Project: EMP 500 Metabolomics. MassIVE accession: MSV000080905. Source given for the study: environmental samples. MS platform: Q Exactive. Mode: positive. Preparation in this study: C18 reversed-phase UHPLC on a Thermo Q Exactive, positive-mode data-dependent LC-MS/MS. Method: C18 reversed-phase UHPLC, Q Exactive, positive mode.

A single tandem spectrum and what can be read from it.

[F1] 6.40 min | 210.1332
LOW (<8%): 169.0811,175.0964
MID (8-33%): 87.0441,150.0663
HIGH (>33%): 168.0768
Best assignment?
C8H20NO5+; most likely C8H16O5 as [M+NH4]+. No structure assigned. Some main peaks are unassigned, so the spectrum may be mixed.
